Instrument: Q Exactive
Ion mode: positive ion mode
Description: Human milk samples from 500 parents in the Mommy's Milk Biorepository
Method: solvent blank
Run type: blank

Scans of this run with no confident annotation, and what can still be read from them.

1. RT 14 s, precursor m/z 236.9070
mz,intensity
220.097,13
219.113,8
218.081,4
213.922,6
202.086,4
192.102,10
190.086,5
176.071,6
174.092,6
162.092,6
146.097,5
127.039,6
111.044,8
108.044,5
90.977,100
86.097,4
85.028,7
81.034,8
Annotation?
No annotation.

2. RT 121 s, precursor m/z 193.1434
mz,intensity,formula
176.071,13,
175.087,5,
166.086,4,
165.103,4,
148.076,12,
135.044,41,
134.060,4,
133.065,4,
122.060,4,
111.044,5,
110.060,4,
108.044,5,
98.060,14,
89.060,4,
81.034,4,C5H5O+ (C4H16O3 lost)
59.050,100,C3H7O+ (C6H14O3 lost)
58.066,17,
57.034,10,C3H5O+ (C6H16O3 lost)
Annotation?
Tentative composition C9H21O4+. The call may need more than this one scan.
Structure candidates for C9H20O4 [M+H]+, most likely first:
  2-[2-(2-hydroxypropoxy)propoxy]propan-1-ol, CC(O)COC(C)COC(C)CO (0.25)
  3-[3-(3-hydroxypropoxy)propoxy]propan-1-ol, OCCCOCCCOCCCO (0.20)
  1-[2-(2-hydroxypropoxy)propoxy]propan-2-ol, CC(O)COCC(C)OCC(C)O (0.03)
  none of these (0.52)

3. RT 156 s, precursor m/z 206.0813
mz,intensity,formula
206.081,44,precursor
195.997,8,
190.086,11,
189.102,13,
188.071,20,C11H10NO2+ (H2O lost)
187.087,13,
160.076,14,C10H10NO+ (CH2O2 lost)
149.060,7,C9H9O2+ (C2H3NO lost)
143.997,11,
136.076,9,C8H10NO+ (C3H2O2 lost)
111.044,8,C6H7O2+ (C5H5NO lost)
110.060,22,C6H8NO+ (C5H4O2 lost)
108.044,8,C6H6NO+ (C5H6O2 lost)
84.960,15,
81.034,68,C5H5O+ (C6H7NO2 lost)
80.050,11,C5H6N+ (C6H6O3 lost)
73.065,100,
59.050,48,C3H7O+ (C8H5NO2 lost)
Which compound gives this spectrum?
Composition C11H12NO3+; not identified further.
